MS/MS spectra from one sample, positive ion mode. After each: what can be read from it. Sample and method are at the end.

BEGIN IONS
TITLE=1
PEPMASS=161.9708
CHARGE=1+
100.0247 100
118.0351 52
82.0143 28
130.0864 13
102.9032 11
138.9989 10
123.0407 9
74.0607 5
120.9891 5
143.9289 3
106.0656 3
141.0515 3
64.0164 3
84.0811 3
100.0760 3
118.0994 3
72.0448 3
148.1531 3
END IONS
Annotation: Precursor loses SO3 to 82.0143. No formula scored well. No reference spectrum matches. Observed at 47 s.

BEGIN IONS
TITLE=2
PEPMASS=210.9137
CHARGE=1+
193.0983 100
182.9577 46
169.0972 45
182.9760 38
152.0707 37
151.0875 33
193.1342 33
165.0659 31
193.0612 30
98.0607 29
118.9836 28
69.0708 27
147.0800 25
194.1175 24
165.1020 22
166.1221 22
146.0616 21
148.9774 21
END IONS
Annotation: No formula scored well. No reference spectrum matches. Observed at 48 s.

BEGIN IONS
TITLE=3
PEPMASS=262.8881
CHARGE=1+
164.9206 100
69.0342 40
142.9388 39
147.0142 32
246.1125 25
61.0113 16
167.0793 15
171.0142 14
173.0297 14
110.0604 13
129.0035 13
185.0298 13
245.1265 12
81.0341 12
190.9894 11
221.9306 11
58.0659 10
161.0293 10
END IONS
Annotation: Likely inorganic or metal-containing ion. This scan alone may not settle the call. Observed at 48 s.

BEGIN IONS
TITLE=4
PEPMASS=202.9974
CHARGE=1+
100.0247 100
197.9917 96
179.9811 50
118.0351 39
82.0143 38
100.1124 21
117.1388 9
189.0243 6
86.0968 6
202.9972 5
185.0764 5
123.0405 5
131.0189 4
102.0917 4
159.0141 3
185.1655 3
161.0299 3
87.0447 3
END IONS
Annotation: Probably not a sample metabolite as such: magnesium adduct ion, MgC4H7N2O4S+. Observed at 48 s.

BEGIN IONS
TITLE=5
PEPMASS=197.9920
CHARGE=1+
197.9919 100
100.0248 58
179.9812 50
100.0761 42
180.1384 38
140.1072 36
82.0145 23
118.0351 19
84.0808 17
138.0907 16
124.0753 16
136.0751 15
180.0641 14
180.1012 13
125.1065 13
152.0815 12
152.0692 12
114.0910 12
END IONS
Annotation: Precursor loses H2O to 179.9812, SO3 to 118.0351. No formula scored well. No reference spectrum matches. Observed at 48 s.

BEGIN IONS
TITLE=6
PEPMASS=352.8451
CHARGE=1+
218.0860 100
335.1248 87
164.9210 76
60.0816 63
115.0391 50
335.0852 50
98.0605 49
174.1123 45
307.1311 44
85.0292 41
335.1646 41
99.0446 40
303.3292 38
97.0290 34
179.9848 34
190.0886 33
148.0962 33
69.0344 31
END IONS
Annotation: Likely inorganic or metal-containing ion. This scan alone may not settle the call. Observed at 49 s.

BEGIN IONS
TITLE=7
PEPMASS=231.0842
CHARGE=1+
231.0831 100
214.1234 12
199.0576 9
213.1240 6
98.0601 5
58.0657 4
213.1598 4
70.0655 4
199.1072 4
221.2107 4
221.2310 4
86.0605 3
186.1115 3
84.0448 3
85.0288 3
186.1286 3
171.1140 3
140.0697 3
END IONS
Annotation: Precursor loses CH4O to 199.0576. Fragments with one fitting formula: 98.0601 C5H8NO+, 86.0605 C4H8NO+, 84.0448 C4H6NO+, 70.0655 C4H8N+, 58.0657 C3H8N+. Often a marker: 84.0448 (glutamate or glutamine fragment), 70.0655 (proline immonium); isomers are possible. No formula scored well. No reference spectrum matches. Observed at 49 s.

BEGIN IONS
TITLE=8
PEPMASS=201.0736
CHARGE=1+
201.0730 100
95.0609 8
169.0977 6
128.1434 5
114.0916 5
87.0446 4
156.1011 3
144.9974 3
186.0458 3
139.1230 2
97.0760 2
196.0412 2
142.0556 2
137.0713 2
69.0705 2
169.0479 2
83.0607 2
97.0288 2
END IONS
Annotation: Precursor loses CH4O to 169.0479. Fragments with one fitting formula: 137.0713 C7H9N2O+, 97.0760 C5H9N2+, 95.0609 C5H7N2+, 87.0446 C4H7O2+, 83.0607 C4H7N2+, 69.0705 C5H9+. No formula scored well. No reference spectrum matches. Observed at 50 s.

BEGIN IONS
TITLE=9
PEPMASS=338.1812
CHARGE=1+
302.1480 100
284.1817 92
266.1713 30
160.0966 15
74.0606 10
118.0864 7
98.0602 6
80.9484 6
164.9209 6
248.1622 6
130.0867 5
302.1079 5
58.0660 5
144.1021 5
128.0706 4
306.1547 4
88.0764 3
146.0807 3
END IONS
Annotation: Tentative composition C14H28NO8+. Observed at 50 s.

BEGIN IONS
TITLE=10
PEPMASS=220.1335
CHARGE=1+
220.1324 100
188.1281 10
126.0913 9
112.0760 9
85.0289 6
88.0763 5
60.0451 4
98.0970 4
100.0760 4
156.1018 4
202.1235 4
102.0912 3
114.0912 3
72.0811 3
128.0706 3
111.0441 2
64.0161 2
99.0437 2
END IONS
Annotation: Precursor loses H2O to 202.1235. Fragments with one fitting formula: 126.0913 C7H12NO+, 112.0760 C6H10NO+, 111.0441 C6H7O2+, 100.0760 C5H10NO+, 98.0970 C6H12N+, 88.0763 C4H10NO+, 85.0289 C4H5O2+, 72.0811 C4H10N+. No formula scored well. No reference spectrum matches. Observed at 50 s.

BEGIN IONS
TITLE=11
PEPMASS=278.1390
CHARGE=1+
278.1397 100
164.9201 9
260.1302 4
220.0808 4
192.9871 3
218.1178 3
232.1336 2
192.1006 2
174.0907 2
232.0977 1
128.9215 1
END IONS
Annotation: Tentative composition C15H20NO4+. Observed at 51 s.

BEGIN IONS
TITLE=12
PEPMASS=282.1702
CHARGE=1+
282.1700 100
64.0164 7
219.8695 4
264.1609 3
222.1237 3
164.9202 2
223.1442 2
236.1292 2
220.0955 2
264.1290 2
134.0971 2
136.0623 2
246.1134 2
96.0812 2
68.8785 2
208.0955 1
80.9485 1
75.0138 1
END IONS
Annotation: Likely formula C15H23NO4 ([M+H]+, ion C15H24NO4+). Observed at 51 s.

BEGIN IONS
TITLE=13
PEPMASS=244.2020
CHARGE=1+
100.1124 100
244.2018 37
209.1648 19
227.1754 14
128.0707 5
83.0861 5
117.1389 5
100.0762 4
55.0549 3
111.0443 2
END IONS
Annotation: Tentatively N'-(6-aminohexyl)hexanediamide, NCCCCCCNC(=O)CCCCC(N)=O (C12H25N3O2, [M+H]+). Observed at 51 s.
Chance of each structure for C12H25N3O2 [M+H]+: 0.52 N'-(6-aminohexyl)hexanediamide, NCCCCCCNC(=O)CCCCC(N)=O; 0.48 not listed
Fragment ions: 83.0861 C6H11+ loss of C6H15N3O2; 100.1124 C6H14N+ loss of C6H12N2O2; 117.1389 C6H17N2+ loss of C6H9NO2; 128.0707 C6H10NO2+ loss of C6H16N2; 209.1648 C12H21N2O+ loss of H2O + NH3; 227.1754 C12H23N2O2+ loss of NH3; 244.2018 C12H26N3O2+ precursor

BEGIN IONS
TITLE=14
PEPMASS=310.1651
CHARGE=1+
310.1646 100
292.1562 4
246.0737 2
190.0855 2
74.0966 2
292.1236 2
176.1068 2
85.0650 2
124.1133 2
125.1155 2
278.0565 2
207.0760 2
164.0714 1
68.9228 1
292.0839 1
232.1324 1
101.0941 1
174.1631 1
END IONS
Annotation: Tentative composition C16H24NO5+. This scan alone may not settle the call. Observed at 53 s.

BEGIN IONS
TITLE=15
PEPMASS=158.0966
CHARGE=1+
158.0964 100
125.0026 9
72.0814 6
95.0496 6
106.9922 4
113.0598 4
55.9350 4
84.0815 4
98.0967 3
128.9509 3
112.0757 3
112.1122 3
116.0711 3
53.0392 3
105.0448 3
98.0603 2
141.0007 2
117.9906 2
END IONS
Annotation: Fragments with one fitting formula: 84.0815 C5H10N+, 53.0392 C4H5+. Often a marker: 84.0815 (lysine or pipecolate immonium); isomers are possible. No formula scored well. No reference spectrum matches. Observed at 53 s.

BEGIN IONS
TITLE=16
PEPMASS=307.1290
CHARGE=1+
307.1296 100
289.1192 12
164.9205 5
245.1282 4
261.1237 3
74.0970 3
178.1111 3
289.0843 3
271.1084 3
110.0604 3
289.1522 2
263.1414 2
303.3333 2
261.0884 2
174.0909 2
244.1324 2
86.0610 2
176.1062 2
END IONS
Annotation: Tentative composition C15H19N2O5+. Observed at 54 s.
Fragment ions: 74.0970 C4H12N+; 86.0610 C4H8NO+; 110.0604 C6H8NO+ loss of C9H11NO4; 178.1111 C10H14N2O+•; 261.0884 C13H13N2O4+ loss of C2H6O; 261.1237 C14H17N2O3+ loss of CH2O2; 271.1084 C15H15N2O3+ loss of 2 H2O; 289.1192 C15H17N2O4+ loss of H2O; 307.1296 C15H19N2O5+ precursor

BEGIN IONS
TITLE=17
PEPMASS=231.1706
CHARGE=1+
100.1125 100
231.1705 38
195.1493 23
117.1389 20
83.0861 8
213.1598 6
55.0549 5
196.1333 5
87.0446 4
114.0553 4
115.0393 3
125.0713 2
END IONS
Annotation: [M+H]+ of C11H22N2O3, probably 5-(6-aminohexylamino)-5-oxopentanoic acid, NCCCCCCNC(=O)CCCC(=O)O. Likely class: Fatty Acyls. Observed at 54 s.
Chance of each structure for C11H22N2O3 [M+H]+: 0.72 5-(6-aminohexylamino)-5-oxopentanoic acid, NCCCCCCNC(=O)CCCC(=O)O; 0.28 not listed
Fragment ions: 55.0549 C4H7+ loss of C7H16N2O3; 83.0861 C6H11+ loss of C5H12N2O3; 87.0446 C4H7O2+ (piece *CCCC(=O)O); 100.1125 C6H14N+ (piece *CCCCCCN); 114.0553 C5H8NO2+ loss of C6H15NO; 117.1389 C6H17N2+ (piece *NCCCCCCN); 195.1493 C11H19N2O+ loss of 2 H2O; 196.1333 C11H18NO2+ loss of H2O + NH3; 213.1598 C11H21N2O2+ loss of H2O; 231.1705 C11H23N2O3+ precursor

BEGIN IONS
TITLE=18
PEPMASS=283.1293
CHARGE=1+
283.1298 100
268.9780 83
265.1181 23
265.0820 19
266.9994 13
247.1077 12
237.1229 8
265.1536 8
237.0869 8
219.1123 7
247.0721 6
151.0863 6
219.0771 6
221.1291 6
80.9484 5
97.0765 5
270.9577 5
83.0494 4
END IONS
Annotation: Tentative composition C13H19N2O5+. This ion alone may not settle the call. Observed at 55 s.

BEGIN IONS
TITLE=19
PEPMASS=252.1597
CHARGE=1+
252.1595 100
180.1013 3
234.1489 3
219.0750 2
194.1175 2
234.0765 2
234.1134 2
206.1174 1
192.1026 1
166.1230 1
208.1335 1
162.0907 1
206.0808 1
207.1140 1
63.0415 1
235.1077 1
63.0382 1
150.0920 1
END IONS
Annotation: Tentative composition C14H22NO3+. Observed at 55 s.

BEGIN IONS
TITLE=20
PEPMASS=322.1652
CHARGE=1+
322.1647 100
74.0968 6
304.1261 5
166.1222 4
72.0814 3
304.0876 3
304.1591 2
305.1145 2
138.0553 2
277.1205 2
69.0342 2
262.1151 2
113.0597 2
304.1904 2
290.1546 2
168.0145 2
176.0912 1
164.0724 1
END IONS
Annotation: Tentative composition C17H24NO5+. This scan alone may not settle the call. Observed at 56 s.

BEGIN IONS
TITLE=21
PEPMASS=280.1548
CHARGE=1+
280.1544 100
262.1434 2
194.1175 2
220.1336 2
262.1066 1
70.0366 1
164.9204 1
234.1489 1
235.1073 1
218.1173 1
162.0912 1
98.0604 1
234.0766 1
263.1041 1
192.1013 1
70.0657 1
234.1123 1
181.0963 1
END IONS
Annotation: Ion formula C15H22NO4+; adduct and structure open. Observed at 56 s.
Fragment ions: 70.0657 C4H8N+; 98.0604 C5H8NO+ loss of C10H14O3; 162.0912 C10H12NO+ loss of C5H10O3; 194.1175 C11H16NO2+ loss of C4H6O2; 218.1173 C13H16NO2+ loss of C2H6O2; 220.1336 C13H18NO2+ loss of C2H4O2; 234.1123 C13H16NO3+ loss of C2H6O; 234.1489 C14H20NO2+ loss of CH2O2; 280.1544 C15H22NO4+ precursor

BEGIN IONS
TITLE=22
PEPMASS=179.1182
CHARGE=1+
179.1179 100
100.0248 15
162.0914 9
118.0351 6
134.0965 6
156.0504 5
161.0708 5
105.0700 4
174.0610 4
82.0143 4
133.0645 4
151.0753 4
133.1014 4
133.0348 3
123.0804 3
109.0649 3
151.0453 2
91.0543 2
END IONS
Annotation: Tentative composition C10H15N2O+. This ion alone may not settle the call. Observed at 56 s.

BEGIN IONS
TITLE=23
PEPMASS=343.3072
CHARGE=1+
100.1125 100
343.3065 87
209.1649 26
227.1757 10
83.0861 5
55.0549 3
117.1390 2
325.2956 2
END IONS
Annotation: [M+H]+ of C18H38N4O2; a weak lead is N,N'-bis(6-aminohexyl)hexanediamide, NCCCCCCNC(=O)CCCCC(=O)NCCCCCCN or something close to it. Observed at 56 s.
Chance of each structure for C18H38N4O2 [M+H]+: 0.49 N,N'-bis(6-aminohexyl)hexanediamide, NCCCCCCNC(=O)CCCCC(=O)NCCCCCCN; 0.51 not listed
Fragment ions: 83.0861 C6H11+; 100.1125 C6H14N+; 227.1757 C12H23N2O2+ loss of C6H16N2; 343.3065 C18H39N4O2+ precursor

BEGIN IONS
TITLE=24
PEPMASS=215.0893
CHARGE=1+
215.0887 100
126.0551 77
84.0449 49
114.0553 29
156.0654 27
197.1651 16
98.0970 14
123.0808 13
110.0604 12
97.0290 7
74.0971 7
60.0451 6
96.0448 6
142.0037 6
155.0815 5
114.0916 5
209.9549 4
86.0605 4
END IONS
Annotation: Fragments with one fitting formula: 110.0604 C6H8NO+, 96.0448 C5H6NO+, 86.0605 C4H8NO+, 84.0449 C4H6NO+, 60.0451 C2H6NO+. Often a marker: 84.0449 (glutamate or glutamine fragment); isomers are possible. No formula scored well. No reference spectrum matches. Observed at 58 s.

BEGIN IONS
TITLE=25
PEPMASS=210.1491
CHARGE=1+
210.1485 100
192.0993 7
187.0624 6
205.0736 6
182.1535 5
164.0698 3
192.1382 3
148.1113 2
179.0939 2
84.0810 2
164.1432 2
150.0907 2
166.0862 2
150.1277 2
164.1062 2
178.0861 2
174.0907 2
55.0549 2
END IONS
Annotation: Ion formula C12H20NO2+; adduct and structure open. This scan alone may not settle the call. Observed at 58 s.

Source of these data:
Source given for the study: environmental samples
Mass spectrometer: Q Exactive HF
Preparation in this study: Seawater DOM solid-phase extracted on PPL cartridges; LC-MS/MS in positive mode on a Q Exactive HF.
Method: LC-MS/MS positive mode, Q Exactive HF
Setting: incubation experiment E1
Material: seawater dissolved organic matter
Extract: PPL solid-phase extraction
Title: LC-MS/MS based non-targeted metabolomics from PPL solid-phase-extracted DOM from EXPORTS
